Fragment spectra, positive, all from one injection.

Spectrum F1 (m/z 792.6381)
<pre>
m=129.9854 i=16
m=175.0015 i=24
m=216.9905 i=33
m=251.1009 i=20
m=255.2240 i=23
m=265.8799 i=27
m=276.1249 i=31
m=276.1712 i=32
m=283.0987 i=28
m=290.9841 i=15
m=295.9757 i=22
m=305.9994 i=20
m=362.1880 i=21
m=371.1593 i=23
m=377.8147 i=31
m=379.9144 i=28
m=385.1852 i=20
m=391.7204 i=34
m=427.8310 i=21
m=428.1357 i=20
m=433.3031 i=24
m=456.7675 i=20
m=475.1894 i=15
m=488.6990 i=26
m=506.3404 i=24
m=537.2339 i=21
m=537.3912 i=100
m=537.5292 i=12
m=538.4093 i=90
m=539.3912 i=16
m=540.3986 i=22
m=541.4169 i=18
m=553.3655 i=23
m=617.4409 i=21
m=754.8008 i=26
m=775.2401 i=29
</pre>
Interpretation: Best ion formula, uncertain: C49H87NNaO5+. Another ion of the same compound would help confirm this. Some main peaks are unassigned, so the spectrum may be mixed. Retention time: 7.0 min.

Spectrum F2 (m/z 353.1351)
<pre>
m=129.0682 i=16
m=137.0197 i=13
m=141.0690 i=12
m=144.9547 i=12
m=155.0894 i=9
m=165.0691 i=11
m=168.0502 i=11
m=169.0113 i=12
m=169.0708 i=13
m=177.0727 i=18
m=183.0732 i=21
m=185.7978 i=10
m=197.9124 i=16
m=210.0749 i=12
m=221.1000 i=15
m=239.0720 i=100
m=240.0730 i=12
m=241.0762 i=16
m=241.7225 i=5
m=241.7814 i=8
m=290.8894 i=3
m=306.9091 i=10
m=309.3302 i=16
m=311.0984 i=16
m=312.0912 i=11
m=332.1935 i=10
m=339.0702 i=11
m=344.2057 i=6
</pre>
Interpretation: Best ion formula, uncertain: C19H22NaO5+. Some main peaks are unassigned, so the spectrum may be mixed. Retention time: 6.0 min.

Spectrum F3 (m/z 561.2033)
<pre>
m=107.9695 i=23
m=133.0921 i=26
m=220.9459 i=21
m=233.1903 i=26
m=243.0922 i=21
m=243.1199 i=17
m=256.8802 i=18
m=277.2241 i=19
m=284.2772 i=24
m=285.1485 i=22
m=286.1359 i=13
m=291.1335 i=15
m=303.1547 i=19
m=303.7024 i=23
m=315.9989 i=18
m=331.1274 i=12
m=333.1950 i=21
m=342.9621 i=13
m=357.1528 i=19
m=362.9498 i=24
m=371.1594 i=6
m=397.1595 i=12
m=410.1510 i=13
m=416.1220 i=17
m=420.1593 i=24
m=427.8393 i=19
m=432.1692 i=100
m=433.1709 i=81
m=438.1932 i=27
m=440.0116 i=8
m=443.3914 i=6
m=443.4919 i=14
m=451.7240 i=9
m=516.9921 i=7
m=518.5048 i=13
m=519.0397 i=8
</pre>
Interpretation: Ranked ion formulas (unconfirmed): C23H37N4O8S2+ (score 0.18, explains 78%). Retention time: 6.0 min.

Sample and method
MS platform: maXis
This injection: material: natural product library compound MLS000863638; run type: standard; method: Bruker maXis qTOF, positive ESI, C18 reversed phase LC-MS/MS
Data set: NIH Natural Products Library
Accession: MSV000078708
